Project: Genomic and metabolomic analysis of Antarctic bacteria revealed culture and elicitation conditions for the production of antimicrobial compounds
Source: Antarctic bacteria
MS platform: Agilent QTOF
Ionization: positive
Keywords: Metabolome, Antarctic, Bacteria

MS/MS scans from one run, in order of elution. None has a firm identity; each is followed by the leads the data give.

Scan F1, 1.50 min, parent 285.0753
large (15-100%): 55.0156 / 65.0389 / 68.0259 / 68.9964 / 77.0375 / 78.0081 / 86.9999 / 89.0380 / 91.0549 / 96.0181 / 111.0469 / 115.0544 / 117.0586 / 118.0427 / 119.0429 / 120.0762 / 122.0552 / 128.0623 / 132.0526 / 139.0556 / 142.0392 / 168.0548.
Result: C16H13O5+; most likely C16H12O5 as [M+H]+. No structure assigned.
Structure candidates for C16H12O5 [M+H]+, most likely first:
- Glycitein, COc1cc2c(=O)c(-c3ccc(O)cc3)coc2cc1O: 34%
- Oxoflaccidin, COc1cc2c3c(c1O)c(=O)oc1cc(O)cc(c13)CC2: 6%
- something else: 60%
Annotated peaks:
- 65.0389: C5H5+
- 68.9964: C3HO2+
- 77.0375: C6H5+
- 89.0380: C7H5+
- 91.0549: C7H7+
- 115.0544: C9H7+

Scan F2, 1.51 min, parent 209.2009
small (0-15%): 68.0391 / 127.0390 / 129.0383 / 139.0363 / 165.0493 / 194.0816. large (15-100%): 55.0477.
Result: Tentative composition C13H25N2+. This scan alone may not settle the call. Some main peaks are unassigned, so the spectrum may be mixed.

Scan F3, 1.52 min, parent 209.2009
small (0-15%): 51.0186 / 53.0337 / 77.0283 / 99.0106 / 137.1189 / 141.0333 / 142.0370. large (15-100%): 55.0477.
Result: The ion is C13H25N2+. This scan alone may not settle the call. Some main peaks are unassigned, so the spectrum may be mixed.

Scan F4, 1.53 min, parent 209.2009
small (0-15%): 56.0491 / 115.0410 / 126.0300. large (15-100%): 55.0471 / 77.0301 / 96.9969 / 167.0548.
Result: The ion is C13H25N2+. This scan alone may not settle the call. Some main peaks are unassigned, so the spectrum may be mixed.

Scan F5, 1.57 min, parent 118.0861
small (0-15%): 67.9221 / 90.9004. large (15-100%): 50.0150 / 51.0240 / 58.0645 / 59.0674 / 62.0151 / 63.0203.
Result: Tentative composition C5H12NO2+.
Annotated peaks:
- 51.0240: C4H3+ (loss of CH9NO2)
- 58.0645: C3H8N+ (loss of C2H4O2)

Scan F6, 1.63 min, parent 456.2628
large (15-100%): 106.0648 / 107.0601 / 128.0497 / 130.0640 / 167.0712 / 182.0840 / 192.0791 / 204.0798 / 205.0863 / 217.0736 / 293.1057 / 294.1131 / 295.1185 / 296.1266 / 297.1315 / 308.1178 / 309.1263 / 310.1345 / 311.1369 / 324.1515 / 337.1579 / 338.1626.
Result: By mass alone: 128.0497 C9H6N+.

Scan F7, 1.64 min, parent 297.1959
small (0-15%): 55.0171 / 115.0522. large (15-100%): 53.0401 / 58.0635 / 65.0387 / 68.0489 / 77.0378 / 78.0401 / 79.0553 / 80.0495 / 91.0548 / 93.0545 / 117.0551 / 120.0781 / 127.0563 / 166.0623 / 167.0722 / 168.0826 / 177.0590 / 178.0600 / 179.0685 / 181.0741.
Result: Tentative composition C19H25N2O+.
Annotated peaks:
- 55.0171: C3H3O+
- 58.0635: C3H8N+
- 65.0387: C5H5+
- 68.0489: C4H6N+
- 77.0378: C6H5+
- 79.0553: C6H7+
- 80.0495: C5H6N+
- 91.0548: C7H7+
- 115.0522: C9H7+
- 181.0741: C12H9N2+

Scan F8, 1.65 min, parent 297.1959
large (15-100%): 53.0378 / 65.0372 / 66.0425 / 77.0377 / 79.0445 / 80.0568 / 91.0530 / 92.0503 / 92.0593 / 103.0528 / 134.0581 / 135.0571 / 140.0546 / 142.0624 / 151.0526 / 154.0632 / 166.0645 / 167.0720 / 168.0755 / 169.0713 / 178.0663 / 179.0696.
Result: Tentative composition C19H25N2O+.
Annotated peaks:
- 53.0378: C4H5+
- 65.0372: C5H5+
- 77.0377: C6H5+
- 91.0530: C7H7+
- 92.0503: C6H6N+
- 103.0528: C8H7+
- 134.0581: C8H8NO+
- 151.0526: C12H7+
- 154.0632: C11H8N+
- 166.0645: C12H8N+
